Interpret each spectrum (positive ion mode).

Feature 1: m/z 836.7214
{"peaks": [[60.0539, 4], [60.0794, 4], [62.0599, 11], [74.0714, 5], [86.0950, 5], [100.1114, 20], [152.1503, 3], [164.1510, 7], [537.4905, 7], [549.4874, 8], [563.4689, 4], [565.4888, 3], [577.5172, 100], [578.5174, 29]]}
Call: Fragments with one fitting formula: 100.1114 C6H14N+, 62.0599 C2H8NO+.

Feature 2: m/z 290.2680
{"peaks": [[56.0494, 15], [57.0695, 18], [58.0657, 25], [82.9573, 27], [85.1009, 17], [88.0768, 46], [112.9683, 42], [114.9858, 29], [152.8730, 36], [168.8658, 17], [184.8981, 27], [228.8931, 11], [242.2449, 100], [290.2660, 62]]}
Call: C16H36NO3+; most likely C16H35NO3 as [M+H]+. No structure assigned. Much of the strong signal is not assigned to this ion.

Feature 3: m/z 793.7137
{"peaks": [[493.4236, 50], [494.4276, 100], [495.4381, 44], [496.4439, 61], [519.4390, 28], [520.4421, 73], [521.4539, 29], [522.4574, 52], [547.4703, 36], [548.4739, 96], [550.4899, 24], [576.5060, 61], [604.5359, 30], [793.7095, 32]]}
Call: No annotation.

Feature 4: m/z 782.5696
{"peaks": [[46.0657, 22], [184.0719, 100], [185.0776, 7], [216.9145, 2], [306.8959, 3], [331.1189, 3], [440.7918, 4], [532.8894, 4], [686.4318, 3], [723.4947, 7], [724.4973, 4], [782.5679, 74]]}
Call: Best ion formula, uncertain: C44H81NO8P+.
Fragment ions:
  782.5679 C44H81NO8P+ precursor
  723.4947 C41H72O8P+ loss of C3H9N
  184.0719 C5H15NO4P+
  46.0657 C2H8N+

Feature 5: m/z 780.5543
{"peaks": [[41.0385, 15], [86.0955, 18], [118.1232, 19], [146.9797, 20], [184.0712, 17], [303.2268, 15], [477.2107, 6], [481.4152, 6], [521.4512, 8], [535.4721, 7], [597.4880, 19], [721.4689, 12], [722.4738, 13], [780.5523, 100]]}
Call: Best ion formula, uncertain: C44H79NO8P+. Likely class: Glycerophospholipids.
Fragment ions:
  780.5523 C44H79NO8P+ precursor
  722.4738 C40H69NO8P+ loss of C4H10
  535.4721 C34H63O4+
  118.1232 C6H16NO+
  86.0955 C5H12N+
  41.0385 C3H5+

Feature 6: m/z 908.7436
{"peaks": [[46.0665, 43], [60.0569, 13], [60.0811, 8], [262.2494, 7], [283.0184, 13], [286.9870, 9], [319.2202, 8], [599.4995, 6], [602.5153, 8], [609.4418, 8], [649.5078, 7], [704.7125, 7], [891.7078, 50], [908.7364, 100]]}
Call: Fragments with one fitting formula: 60.0811 C3H10N+.

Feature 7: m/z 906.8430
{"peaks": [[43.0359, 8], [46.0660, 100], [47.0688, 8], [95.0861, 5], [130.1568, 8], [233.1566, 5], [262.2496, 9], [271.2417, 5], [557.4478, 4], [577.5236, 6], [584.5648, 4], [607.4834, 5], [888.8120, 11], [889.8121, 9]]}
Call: Best ion formula, uncertain: C57H112NO6+.
Fragment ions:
  271.2417 C20H31+
  95.0861 C7H11+

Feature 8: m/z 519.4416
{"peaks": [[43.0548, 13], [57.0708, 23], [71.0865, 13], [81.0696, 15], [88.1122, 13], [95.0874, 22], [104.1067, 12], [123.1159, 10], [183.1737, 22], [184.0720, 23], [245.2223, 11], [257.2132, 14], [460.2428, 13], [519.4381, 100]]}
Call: Fragments with one fitting formula: 104.1067 C5H14NO+, 88.1122 C5H14N+, 81.0696 C6H9+, 71.0865 C5H11+, 57.0708 C4H9+, 43.0548 C3H7+.

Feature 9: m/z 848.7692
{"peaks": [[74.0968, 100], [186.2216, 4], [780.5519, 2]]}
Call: Best ion formula, uncertain: C53H102NO6+.

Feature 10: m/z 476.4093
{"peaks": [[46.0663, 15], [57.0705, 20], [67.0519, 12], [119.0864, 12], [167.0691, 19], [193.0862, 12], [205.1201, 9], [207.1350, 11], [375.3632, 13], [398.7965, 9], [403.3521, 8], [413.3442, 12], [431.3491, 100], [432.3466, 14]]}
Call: Best ion formula, uncertain: C30H54NO3+.
Structure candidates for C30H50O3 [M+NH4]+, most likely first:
  CC(=O)Oc1cc2c(c(C)c1C)OC(C)(CCCC(C)CCCC(C)CCCC(C)C)CC2: 0.15
  CC(=O)Oc1cc(C)c2c(c1C)CCC(C)(CCCC(C)CCCC(C)CCCC(C)C)O2: 0.05
  something else: 0.80
Fragment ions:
  432.3466 C27H46NO3+ loss of C3H8
  431.3491 C28H47O3+ loss of C2H7N
  375.3632 C26H47O+
  193.0862 C11H13O3+
  167.0691 C9H11O3+
  119.0864 C9H11+
  57.0705 C4H9+
  46.0663 C2H8N+

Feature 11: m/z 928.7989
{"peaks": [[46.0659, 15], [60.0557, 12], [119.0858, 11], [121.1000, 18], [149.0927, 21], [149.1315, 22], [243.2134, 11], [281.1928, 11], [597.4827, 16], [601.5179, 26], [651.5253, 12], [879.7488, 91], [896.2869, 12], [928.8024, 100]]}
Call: Fragments with one fitting formula: 119.0858 C9H11+, 46.0659 C2H8N+.

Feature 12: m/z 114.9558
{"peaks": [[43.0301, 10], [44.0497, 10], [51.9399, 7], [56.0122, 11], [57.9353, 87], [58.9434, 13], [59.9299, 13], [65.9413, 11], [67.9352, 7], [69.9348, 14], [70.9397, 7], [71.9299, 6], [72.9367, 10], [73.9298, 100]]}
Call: Reads as inorganic or metal-containing ion.

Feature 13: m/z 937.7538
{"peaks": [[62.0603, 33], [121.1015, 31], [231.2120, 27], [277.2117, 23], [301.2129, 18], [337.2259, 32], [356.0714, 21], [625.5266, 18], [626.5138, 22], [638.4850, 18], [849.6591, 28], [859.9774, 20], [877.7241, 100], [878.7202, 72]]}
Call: Fragments with one fitting formula: 121.1015 C9H13+, 62.0603 C2H8NO+.

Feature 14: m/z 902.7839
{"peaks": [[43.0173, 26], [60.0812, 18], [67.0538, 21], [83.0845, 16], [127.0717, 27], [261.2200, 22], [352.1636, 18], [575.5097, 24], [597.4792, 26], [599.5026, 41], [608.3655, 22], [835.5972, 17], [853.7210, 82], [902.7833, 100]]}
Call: Fragments with one fitting formula: 83.0845 C6H11+, 67.0538 C5H7+, 60.0812 C3H10N+, 43.0173 C2H3O+.

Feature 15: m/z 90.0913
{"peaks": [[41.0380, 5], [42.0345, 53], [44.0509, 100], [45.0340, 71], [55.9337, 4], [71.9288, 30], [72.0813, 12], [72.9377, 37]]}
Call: C4H12NO+; most likely C4H11NO as [M+H]+. No structure assigned.

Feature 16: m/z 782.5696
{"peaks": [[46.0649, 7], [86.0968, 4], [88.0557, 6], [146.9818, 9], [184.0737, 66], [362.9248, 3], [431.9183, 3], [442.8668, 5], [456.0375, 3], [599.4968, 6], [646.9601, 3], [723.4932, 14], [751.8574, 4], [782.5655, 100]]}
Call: Tentatively the lipid PC 36:4 (C44H80NO8P, [M+H]+).
Fragment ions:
  782.5655 C44H81NO8P+ precursor
  723.4932 C41H72O8P+ loss of C3H9N
  184.0737 C5H15NO4P+
  86.0968 C5H12N+
  46.0649 C2H8N+

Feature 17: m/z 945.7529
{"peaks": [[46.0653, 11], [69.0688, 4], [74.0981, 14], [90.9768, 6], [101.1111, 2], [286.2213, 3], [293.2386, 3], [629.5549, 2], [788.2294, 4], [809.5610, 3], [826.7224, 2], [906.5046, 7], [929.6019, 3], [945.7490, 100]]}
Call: Fragments with one fitting formula: 69.0688 C5H9+, 46.0653 C2H8N+.

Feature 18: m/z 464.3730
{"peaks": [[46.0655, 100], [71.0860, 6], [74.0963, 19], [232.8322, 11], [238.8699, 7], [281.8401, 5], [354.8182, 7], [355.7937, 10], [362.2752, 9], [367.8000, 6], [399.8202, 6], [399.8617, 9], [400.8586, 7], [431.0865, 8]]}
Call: Best ion formula, uncertain: C28H50NO4+.
Fragment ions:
  74.0963 C4H12N+
  71.0860 C5H11+
  46.0655 C2H8N+

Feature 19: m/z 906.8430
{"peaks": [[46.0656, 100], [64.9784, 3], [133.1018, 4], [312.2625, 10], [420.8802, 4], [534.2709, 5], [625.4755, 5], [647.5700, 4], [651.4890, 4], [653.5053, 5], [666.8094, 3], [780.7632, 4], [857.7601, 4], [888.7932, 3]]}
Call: Best ion formula, uncertain: C57H112NO6+.

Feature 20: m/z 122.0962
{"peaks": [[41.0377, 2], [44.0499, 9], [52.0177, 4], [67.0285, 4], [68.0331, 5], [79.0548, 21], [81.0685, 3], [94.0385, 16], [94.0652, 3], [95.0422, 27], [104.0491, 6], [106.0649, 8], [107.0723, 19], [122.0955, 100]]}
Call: C8H12N+; most likely C8H11N as [M+H]+. No structure assigned. Likely class: Pyridines and derivatives.
Structure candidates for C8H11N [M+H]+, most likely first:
  2,4,6-Trimethylpyridine, Cc1cc(C)nc(C)c1: 0.50
  2,3,6-trimethylpyridine, Cc1ccc(C)c(C)n1: 0.08
  something else: 0.42
Fragment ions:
  122.0955 C8H12N+ precursor
  106.0649 C7H8N+ loss of CH4
  94.0652 C6H8N+ loss of C2H4
  81.0685 C6H9+ loss of C2H3N
  79.0548 C6H7+ loss of C2H5N
  52.0177 C3H2N+ loss of C5H10
  44.0499 C2H6N+ loss of C6H6
  41.0377 C3H5+ loss of C5H7N

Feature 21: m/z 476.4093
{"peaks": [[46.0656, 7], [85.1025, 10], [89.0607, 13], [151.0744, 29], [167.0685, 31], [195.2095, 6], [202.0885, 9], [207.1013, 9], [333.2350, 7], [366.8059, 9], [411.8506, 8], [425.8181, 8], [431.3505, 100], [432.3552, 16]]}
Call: Best ion formula, uncertain: C30H54NO3+.
Fragment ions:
  431.3505 C28H47O3+ loss of C2H7N
  207.1013 C12H15O3+
  195.2095 C14H27+
  151.0744 C9H11O2+
  46.0656 C2H8N+

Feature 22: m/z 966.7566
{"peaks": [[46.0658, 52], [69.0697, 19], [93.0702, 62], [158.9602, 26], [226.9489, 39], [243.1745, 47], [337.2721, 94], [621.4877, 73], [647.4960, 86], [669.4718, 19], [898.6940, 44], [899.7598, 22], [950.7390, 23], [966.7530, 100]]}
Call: Best ion formula, uncertain: C63H100NO6+. Likely class: Glycerolipids.
Fragment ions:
  966.7530 C63H100NO6+ precursor
  898.6940 C58H92NO6+ loss of C5H8
  621.4877 C41H65O4+
  337.2721 C21H37O3+
  243.1745 C17H23O+
  93.0702 C7H9+
  69.0697 C5H9+

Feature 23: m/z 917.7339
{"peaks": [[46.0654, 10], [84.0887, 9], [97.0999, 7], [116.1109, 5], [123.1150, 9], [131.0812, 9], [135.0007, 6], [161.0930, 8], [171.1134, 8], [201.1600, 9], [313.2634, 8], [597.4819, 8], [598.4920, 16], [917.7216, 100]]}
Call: Fragments with one fitting formula: 97.0999 C7H13+, 46.0654 C2H8N+.

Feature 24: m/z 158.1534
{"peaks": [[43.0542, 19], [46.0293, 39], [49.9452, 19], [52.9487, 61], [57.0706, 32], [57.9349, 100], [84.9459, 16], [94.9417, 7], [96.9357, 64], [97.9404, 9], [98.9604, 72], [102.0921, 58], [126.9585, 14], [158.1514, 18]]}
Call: Best ion formula, uncertain: C9H20NO+. This spectrum alone may not be enough to confirm it. Much of the strong signal is not assigned to this ion.

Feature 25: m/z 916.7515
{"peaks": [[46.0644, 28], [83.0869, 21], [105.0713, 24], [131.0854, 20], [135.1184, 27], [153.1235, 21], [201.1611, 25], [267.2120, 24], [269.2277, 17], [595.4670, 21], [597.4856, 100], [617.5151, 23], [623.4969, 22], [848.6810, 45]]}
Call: Fragments with one fitting formula: 131.0854 C10H11+, 46.0644 C2H8N+.

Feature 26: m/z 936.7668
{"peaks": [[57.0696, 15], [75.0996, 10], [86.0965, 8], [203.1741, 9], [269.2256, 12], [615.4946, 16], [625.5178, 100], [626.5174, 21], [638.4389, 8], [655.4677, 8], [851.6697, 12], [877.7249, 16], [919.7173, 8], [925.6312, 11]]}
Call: Fragments with one fitting formula: 86.0965 C5H12N+, 57.0696 C4H9+.

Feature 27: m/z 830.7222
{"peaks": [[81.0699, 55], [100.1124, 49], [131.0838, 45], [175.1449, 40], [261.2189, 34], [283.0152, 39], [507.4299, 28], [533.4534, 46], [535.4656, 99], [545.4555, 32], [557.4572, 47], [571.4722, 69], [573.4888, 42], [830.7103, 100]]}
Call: The ion is C52H96NO6+. Likely class: Glycerolipids.
Fragment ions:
  573.4888 C37H65O4+
  571.4722 C37H63O4+
  557.4572 C36H61O4+
  545.4555 C35H61O4+
  533.4534 C34H61O4+
  261.2189 C18H29O+
  81.0699 C6H9+

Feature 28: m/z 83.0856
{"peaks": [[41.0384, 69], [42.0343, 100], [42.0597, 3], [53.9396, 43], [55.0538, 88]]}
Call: The ion is C6H11+.
Fragment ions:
  55.0538 C4H7+ loss of C2H4
  41.0384 C3H5+ loss of C3H6

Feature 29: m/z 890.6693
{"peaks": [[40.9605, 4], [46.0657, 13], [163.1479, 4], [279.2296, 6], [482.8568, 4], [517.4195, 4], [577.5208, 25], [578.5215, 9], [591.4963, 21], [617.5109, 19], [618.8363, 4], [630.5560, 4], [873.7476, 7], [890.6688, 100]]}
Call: Fragments with one fitting formula: 163.1479 C12H19+, 46.0657 C2H8N+.

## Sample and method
Species: Homo sapiens
MS platform: 6545 Q-TOF LC/MS
Project: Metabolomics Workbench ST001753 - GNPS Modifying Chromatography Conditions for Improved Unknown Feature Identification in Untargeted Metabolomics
Tags: GNPS
MassIVE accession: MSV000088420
